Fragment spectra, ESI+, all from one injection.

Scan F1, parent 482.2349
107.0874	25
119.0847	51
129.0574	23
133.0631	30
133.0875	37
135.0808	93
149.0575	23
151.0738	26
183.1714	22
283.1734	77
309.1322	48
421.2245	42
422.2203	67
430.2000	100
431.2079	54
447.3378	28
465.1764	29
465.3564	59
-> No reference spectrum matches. No confident formula. Low-mass fragments fit 135.0808 C9H11O+, 119.0847 C9H11+. Eluted at 0.6 min.

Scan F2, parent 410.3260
135.1167	2
147.1187	3
161.1314	3
195.1219	8
195.1412	2
215.1801	2
221.1521	3
229.1955	3
247.1678	3
261.1851	2
321.2559	5	C24H33+ (H11NO4 lost)
339.2667	10	C24H35O+ (H9NO3 lost)
357.2779	100	C24H37O2+ (2 H2O + NH3 lost)
364.2233	8
375.2892	17	C24H39O3+ (H2O + NH3 lost)
392.2153	5
393.3080	14
410.3277	36	precursor
-> Tentative composition C24H44NO4+. The call may need more than this one scan. Estimated probability 0.58. Eluted at 0.7 min.

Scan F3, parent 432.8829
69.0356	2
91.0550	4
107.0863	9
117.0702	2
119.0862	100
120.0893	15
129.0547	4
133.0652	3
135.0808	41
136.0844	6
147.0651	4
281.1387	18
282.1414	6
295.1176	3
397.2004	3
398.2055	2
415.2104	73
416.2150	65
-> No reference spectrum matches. No confident formula. Low-mass fragments fit 135.0808 C9H11O+, 119.0862 C9H11+, 107.0863 C8H11+. Eluted at 0.7 min.

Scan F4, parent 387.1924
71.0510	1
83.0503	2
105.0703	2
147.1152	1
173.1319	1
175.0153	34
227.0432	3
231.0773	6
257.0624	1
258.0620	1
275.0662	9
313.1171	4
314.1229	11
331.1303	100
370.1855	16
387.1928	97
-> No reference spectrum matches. Candidate ion formulas, none certain: C19H32O6P+ (score 0.19, explains 58%). Neutral losses: C4H8 to 331.1303. Eluted at 0.7 min.

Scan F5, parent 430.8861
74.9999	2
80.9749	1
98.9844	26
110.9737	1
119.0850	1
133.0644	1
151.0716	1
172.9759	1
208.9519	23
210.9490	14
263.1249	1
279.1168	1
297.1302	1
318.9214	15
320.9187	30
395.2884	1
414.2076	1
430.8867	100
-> Reads as inorganic or metal-containing ion. Estimated probability 0.80. Eluted at 0.8 min.

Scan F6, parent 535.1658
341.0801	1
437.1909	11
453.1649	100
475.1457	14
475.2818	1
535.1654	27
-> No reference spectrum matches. No confident formula. Neutral losses: C2H4O2 to 475.1457, H3PO4 to 437.1909. Eluted at 0.8 min.

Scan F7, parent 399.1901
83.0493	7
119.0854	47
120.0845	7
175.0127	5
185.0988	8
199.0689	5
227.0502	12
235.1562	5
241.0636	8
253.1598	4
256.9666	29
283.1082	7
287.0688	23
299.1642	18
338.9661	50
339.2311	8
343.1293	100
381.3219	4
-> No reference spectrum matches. No confident formula. Neutral losses: C4H8 to 343.1293. Low-mass fragments fit 119.0854 C9H11+. Eluted at 0.8 min.

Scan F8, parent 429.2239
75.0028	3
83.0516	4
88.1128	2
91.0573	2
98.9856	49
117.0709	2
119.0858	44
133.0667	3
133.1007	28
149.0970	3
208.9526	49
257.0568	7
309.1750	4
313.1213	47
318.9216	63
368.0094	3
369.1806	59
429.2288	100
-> Tentative composition C25H33O6+. This scan alone may not settle the call. Eluted at 0.8 min.

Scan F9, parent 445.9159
98.9854	12
119.0858	1
208.9528	24	C3H8Cl2O4P+
318.9222	31
428.8905	100	C9H16Cl6O4P+ (NH3 lost)
429.2267	6
445.9178	11	precursor
-> [M+NH4]+ of C9H15Cl6O4P, probably Tris(1,3-dichloro-2-propyl) phosphate, O=P(OC(CCl)CCl)(OC(CCl)CCl)OC(CCl)CCl. Estimated probability 0.74. Eluted at 0.8 min.
Structure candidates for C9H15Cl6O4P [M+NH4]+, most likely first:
  Tris(1,3-dichloro-2-propyl) phosphate, O=P(OC(CCl)CCl)(OC(CCl)CCl)OC(CCl)CCl 0.74
  tris(2,3-dichloropropyl) phosphate, O=P(OCC(Cl)CCl)(OCC(Cl)CCl)OCC(Cl)CCl 0.07
  other 0.19

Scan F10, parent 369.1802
55.0579	2
83.0505	11
129.0700	2
133.0645	3
145.1028	3
158.0707	1
173.0945	8
175.0147	7
201.1292	1
219.1007	3
219.1175	1
227.0508	2
257.0569	12	C13H9N2O4+
283.1104	1
309.1707	3
312.1252	2
313.1197	100	C17H17N2O4+ (C4H8 lost)
369.1822	75	precursor
-> Tentative composition C21H25N2O4+. Estimated probability 0.73. Eluted at 0.8 min.

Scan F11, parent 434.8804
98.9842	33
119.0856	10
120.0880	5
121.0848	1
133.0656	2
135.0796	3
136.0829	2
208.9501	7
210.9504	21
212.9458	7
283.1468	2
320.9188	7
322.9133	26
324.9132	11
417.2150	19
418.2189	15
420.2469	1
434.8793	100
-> Reads as inorganic or metal-containing ion. This scan alone may not settle the call. Estimated probability 0.74. Eluted at 0.8 min.

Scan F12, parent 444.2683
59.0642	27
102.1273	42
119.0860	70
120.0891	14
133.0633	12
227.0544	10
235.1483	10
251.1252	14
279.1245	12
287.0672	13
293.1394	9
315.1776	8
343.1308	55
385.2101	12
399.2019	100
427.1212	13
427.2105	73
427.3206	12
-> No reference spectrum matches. No confident formula. Low-mass fragments fit 119.0860 C9H11+, 102.1273 C6H16N+. Eluted at 0.9 min.

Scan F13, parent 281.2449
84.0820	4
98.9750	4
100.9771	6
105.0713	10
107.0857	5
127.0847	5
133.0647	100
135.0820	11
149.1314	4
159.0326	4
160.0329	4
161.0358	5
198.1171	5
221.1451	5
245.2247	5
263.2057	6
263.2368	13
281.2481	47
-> The ion is C18H33O2+. This scan alone may not settle the call. Eluted at 0.9 min.

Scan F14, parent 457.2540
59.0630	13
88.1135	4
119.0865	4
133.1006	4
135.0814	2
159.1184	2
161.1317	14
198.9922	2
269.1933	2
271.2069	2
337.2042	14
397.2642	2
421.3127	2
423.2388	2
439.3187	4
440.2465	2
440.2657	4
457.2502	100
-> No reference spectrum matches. No confident formula. Low-mass fragments fit 161.1317 C12H17+, 135.0814 C9H11O+, 133.1006 C10H13+, 119.0865 C9H11+. Eluted at 0.9 min.

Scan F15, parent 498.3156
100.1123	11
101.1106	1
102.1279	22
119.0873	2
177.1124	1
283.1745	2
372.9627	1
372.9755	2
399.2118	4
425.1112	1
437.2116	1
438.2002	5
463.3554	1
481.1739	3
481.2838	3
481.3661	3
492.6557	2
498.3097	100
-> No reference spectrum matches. Candidate ion formulas, none certain: C23H49NO8P+ (score 0.20, explains 42%). Low-mass fragments fit 102.1279 C6H16N+, 100.1123 C6H14N+. Eluted at 0.9 min.

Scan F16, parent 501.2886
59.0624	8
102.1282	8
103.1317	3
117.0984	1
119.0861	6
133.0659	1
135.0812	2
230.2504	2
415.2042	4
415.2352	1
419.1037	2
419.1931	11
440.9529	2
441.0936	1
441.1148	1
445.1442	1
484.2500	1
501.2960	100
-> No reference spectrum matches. No confident formula. Low-mass fragments fit 135.0812 C9H11O+, 119.0861 C9H11+, 102.1282 C6H16N+. Eluted at 0.9 min.

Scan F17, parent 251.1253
79.0558	6
105.0707	16	C8H9+
130.9785	2
133.0644	100	C9H9O+
137.0920	1
147.1281	1
149.0236	18	C8H5O3+
149.0540	1
149.0637	3
163.0773	6
167.0500	1
175.1525	1
177.0511	5
181.0873	8
219.1382	1
233.0631	2
233.1929	3
251.1274	42	precursor
-> Tentative composition C14H19O4+. The call may need more than this one scan. Estimated probability 0.57. Eluted at 1.0 min.

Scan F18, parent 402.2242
105.0690	3
133.0645	100	C9H9O+
171.1196	1
233.1168	1
235.1323	7	C14H19O3+
251.1277	69	C14H19O4+
339.1956	1
367.1928	3
385.1992	28	C23H29O5+ (NH3 lost)
402.2256	12	precursor
-> Tentative composition C23H32NO5+. Estimated probability 0.67. Eluted at 1.0 min.

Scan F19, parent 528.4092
88.1129	2
89.0599	4	C4H9O2+
114.0668	1
119.0853	2	C9H11+
132.1377	1
133.0863	6	C6H13O3+
177.1119	3	C8H17O4+
185.1912	1
221.1371	1	C10H21O5+
229.2175	3	C14H29O2+
230.2474	3	C14H32NO+
272.2579	2	C16H34NO2+
327.2017	2	C14H31O8+
371.2290	15	C16H35O9+
472.1274	1
511.3849	19	C26H55O9+ (NH3 lost)
526.7264	1
528.4082	100	precursor
-> Tentatively CCCCCCCCCCOCCOCCOCCOCCOCCOCCOCCOCCO or a related isomer (C26H54O9, [M+NH4]+). Estimated probability 0.55. Eluted at 1.0 min.
Structure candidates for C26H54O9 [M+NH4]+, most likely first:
  CCCCCCCCCCOCCOCCOCCOCCOCCOCCOCCOCCO 0.55
  CC(C)CCCCCCCOCCOCCOCCOCCOCCOCCOCCOCCO 0.04
  CCCCCC(CCC)COCCOCCOCCOCCOCCOCCOCCOCCO 0.04
  other 0.37

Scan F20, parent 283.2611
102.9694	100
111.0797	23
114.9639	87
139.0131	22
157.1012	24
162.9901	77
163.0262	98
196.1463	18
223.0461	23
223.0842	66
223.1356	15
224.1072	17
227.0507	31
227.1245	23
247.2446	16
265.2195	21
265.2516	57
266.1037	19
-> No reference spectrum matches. No confident formula. Neutral losses: H2O to 265.2516. Eluted at 1.0 min.

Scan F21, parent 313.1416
65.0407	2
91.0553	69
121.0269	3
149.0230	100	C8H5O3+
205.0866	25	C12H13O3+
215.1418	2
239.0715	8	C15H11O3+ (C4H10O lost)
277.2205	3
295.2265	4
313.1429	44	precursor
-> [M+H]+ of C19H20O4; probably Benzyl butyl phthalate, CCCCOC(=O)c1ccccc1C(=O)OCc1ccccc1 or a near isomer. Likely class: Benzene and substituted derivatives. Estimated probability 0.81. Eluted at 1.0 min.
Structure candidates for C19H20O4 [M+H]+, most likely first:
  Benzyl butyl phthalate, CCCCOC(=O)c1ccccc1C(=O)OCc1ccccc1 0.45
  other 0.55

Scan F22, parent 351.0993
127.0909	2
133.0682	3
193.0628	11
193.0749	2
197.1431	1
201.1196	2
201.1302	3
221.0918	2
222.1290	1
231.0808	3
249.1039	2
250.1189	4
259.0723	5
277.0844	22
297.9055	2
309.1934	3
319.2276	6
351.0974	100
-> Tentative composition C19H20KO4+. Another ion of the same compound would help confirm this. Eluted at 1.0 min.

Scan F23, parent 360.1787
77.0411	2
105.0342	22	C7H5O+
163.0748	100	C10H11O2+
240.9882	1
272.2549	1
273.2618	3
343.1546	23	C20H23O5+ (NH3 lost)
360.1827	9	precursor
-> Tentatively Di(propylene glycol) dibenzoate, CC(COCC(C)OC(=O)c1ccccc1)OC(=O)c1ccccc1 or a related isomer (C20H22O5, [M+NH4]+). Estimated probability 0.58. Eluted at 1.0 min.
Structure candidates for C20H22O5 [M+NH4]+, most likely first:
  Di(propylene glycol) dibenzoate, CC(COCC(C)OC(=O)c1ccccc1)OC(=O)c1ccccc1 0.40
  3-(3-benzoyloxypropoxy)propyl benzoate, O=C(OCCCOCCCOC(=O)c1ccccc1)c1ccccc1 0.08
  2-(2-benzoyloxypropoxy)propyl benzoate, CC(COC(=O)c1ccccc1)OCC(C)OC(=O)c1ccccc1 0.04
  2-(1-benzoyloxypropan-2-yloxy)propyl benzoate, CC(COC(=O)c1ccccc1)OC(C)COC(=O)c1ccccc1 0.03
  other 0.45

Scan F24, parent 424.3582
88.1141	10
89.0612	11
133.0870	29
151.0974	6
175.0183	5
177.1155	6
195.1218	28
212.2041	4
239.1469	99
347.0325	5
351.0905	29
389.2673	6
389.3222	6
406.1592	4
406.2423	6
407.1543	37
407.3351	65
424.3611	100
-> Tentative composition C22H50NO6+. Eluted at 1.0 min.

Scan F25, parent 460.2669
107.0870	2
119.0861	39	C9H11+
133.0647	3	C9H9O+
135.0804	12	C9H11O+
159.1158	3	C12H15+
177.1266	2
187.1124	4	C13H15O+
233.1131	1
249.1117	3	C14H17O4+
275.1641	1
281.1393	7	C15H21O5+
291.1589	1
295.1169	1
309.1717	5
415.2108	58	C24H31O6+ (C2H7N lost)
425.2323	10	C26H33O5+ (H2O + NH3 lost)
443.2404	1
460.2696	100	precursor
-> Tentative composition C26H38NO6+. Estimated probability 0.52. Eluted at 1.0 min.

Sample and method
Source: Rattus norvegicus
Sex: Male
Method: RP LC-QTOF
Strain: low capacity runner (LCR)
Treatment: untrained control
Time: 126 week of age
Material: plasma
Study: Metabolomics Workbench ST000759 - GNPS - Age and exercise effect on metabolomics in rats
